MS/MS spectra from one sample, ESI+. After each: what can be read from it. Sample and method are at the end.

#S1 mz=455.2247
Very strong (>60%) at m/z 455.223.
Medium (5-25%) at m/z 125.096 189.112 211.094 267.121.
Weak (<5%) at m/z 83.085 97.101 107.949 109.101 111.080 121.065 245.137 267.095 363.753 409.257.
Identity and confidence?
Tentative composition C21H36NaO9+. Retention 274 s.

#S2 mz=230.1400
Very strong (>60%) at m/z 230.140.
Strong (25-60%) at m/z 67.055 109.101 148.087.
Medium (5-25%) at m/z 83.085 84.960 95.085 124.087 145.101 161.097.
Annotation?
Likely formula C12H15N5 ([M+H]+, ion C12H16N5+). Confidence 0.74. Retention 274 s.
Chance of each structure for C12H15N5 [M+H]+: 18% Cc1cc(Nc2cc(C)nc(C)n2)nc(C)n1; 4% Cc1cc(Nc2nc(C)cc(C)n2)nc(C)n1 (in silico); 78% not listed

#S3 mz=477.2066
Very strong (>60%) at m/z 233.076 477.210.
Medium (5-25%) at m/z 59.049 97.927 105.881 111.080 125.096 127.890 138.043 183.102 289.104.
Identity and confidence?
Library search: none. Candidate ion formulas, none certain: C20H33N2O11+ (score 0.50, explains 69%). Fragments with one fitting formula: 125.096 C8H13O+, 111.080 C7H11O+, 59.049 C3H7O+. Retention 277 s.

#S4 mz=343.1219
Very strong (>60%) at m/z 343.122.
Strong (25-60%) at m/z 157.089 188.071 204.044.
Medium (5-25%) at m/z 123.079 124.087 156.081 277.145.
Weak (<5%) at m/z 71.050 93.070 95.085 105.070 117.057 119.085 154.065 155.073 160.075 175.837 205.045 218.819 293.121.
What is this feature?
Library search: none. Candidate ion formulas, none certain: C17H19N4O2S+ (score 0.69, explains 85%). The first would be C17H18N4O2S as [M+H]+. Fragments with one fitting formula: 156.081 C11H10N+, 124.087 C6H10N3+, 119.085 C9H11+. Retention 280 s.

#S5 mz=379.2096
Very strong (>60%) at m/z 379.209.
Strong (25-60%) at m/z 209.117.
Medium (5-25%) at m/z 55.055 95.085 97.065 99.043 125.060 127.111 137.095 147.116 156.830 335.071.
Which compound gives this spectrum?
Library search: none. Candidate ion formulas, none certain: C21H31O6+ (score 0.21, explains 78%). Fragments with one fitting formula: 127.111 C8H15O+, 125.060 C7H9O2+, 97.065 C6H9O+. Retention 280 s.

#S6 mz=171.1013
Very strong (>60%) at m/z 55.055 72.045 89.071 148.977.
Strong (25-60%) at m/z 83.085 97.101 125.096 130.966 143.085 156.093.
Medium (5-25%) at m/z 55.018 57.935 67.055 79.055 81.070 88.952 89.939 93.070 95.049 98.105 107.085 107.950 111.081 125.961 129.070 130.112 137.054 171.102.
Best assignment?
Tentative composition C9H15O3+. Another ion of the same compound would help confirm this. Retention 281 s.

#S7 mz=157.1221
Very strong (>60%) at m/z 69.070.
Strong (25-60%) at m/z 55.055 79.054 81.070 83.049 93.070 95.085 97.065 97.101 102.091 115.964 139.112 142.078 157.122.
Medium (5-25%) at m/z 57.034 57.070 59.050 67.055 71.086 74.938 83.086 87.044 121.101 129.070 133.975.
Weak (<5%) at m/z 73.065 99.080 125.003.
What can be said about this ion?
Likely formula C9H16O2 ([M+H]+, ion C9H17O2+). Confidence 0.89. Retention 281 s.
Chance of each structure for C9H16O2 [M+H]+: 14% Delta-nonalactone, CCCCC1CCCC(=O)O1; 14% -Nonanolactone, CCCCCC1CCC(=O)O1; 5% 3-Methyl-4-octanolide, CCCCC1OC(=O)CC1C; 3% 4-Hydroxynonenal, CCCCCC(O)C=CC=O; 64% not listed

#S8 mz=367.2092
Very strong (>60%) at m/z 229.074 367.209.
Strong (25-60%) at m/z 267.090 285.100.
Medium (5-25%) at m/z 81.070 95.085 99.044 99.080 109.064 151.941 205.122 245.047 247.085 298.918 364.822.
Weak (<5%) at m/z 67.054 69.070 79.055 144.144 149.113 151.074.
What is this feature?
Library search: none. No formula scored well. Fragments with one fitting formula: 109.064 C7H9O+, 99.044 C5H7O2+, 95.085 C7H11+. Retention 282 s.

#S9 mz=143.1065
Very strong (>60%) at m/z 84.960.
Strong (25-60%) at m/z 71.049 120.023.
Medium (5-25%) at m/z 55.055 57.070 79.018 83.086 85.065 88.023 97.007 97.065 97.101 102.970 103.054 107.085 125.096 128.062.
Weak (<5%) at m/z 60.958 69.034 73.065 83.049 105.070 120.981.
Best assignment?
Composition C8H15O2+; not identified further. Much of the strong signal is not assigned to this ion. Retention 282 s.

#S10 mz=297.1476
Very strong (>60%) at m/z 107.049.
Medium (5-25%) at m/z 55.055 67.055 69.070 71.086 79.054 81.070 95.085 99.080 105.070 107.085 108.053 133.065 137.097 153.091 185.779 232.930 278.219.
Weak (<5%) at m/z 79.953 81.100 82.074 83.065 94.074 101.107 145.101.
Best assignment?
Likely formula C19H20O3 ([M+H]+, ion C19H21O3+). Confidence 0.82. Retention 283 s.
Chance of each structure for C19H20O3 [M+H]+: 20% Platyphyllenone, O=C(C=CCCc1ccc(O)cc1)CCc1ccc(O)cc1; 80% not listed

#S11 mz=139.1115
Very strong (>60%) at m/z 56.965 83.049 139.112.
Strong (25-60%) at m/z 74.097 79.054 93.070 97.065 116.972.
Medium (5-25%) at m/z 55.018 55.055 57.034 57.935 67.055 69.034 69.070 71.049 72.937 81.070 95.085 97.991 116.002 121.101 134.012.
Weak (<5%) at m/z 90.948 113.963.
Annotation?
Likely formula C9H14O ([M+H]+, ion C9H15O+). Confidence 0.72. Retention 284 s.
Chance of each structure for C9H14O [M+H]+: 40% 2,4-Nonadienal, CCCCC=CC=CC=O; 3% 7-methylocta-2,4-dienal, CC(C)CC=CC=CC=O; 57% not listed

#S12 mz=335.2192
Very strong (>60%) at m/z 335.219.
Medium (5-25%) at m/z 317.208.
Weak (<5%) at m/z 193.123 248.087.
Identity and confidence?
Tentative composition C18H32NaO4+. Retention 285 s.

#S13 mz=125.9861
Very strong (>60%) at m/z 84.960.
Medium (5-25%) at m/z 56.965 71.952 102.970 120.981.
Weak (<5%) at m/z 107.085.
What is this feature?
Likely calcium adduct ion: CaC3H4NO2+. Confidence 0.65. Retention 288 s.

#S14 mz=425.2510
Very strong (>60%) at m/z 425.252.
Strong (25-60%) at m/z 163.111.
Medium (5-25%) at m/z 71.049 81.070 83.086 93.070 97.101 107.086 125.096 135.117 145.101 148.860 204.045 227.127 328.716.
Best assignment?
Tentative composition C23H37O7+. A better scan would help confirm this. Confidence 0.62. Retention 289 s.

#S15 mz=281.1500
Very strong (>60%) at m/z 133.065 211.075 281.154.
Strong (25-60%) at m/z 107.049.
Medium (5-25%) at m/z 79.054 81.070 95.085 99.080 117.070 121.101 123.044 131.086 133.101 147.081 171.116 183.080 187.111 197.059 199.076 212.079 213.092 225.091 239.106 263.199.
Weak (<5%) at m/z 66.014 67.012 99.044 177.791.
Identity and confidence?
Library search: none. No formula scored well. Fragments with one fitting formula: 123.044 C7H7O2+, 117.070 C9H9+, 107.049 C7H7O+. Retention 290 s.

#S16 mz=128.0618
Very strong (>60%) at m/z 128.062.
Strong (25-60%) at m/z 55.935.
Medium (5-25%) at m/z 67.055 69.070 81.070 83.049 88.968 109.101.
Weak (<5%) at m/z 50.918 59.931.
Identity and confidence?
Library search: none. No formula scored well. Fragments with one fitting formula: 67.055 C5H7+. Retention 291 s.

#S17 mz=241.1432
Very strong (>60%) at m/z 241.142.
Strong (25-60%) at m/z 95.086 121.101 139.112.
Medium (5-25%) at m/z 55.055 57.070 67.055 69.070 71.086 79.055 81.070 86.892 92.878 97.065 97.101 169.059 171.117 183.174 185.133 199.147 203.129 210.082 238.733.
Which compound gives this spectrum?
Tentative composition C13H21O4+. Confidence 0.76. Retention 292 s.
Chance of each structure for C13H20O4 [M+H]+: 13% (2-acetyloxy-5-methylcyclooct-4-en-1-yl) acetate, CC(=O)OC1CC=C(C)CCCC1OC(C)=O; 9% CC(=O)OCC1C2CCC(C2)C1COC(C)=O; 7% [(6R)-3-acetyloxy-6-propan-2-ylcyclohex-2-en-1-yl] acetate, CC(=O)OC1=CC(OC(C)=O)C(C(C)C)CC1; 71% not listed

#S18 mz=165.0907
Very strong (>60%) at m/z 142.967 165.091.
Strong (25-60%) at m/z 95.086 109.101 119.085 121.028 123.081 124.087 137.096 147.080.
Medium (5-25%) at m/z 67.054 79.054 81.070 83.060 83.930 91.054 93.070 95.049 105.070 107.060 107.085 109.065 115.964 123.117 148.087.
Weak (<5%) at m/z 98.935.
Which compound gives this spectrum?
Composition C10H13O2+; not identified further. Confidence 1.00. Retention 295 s.

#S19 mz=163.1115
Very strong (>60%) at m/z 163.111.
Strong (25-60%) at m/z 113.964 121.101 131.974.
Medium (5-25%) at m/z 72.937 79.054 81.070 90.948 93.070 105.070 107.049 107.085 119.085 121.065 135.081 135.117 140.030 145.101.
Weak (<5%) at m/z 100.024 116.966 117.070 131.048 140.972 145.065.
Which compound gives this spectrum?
Tentative composition C11H15O+. Confidence 0.54. Retention 296 s.

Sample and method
Organism: Homo sapiens
Acquired on: Q Exactive
Run details: time: visit 1; treatment: sleep restriction/sleep loss; extract: ethanol-water (9:1); material: stool; method: C18 reverse phase, positive mode, Q Exactive
Dataset: ONR Primary - Stool
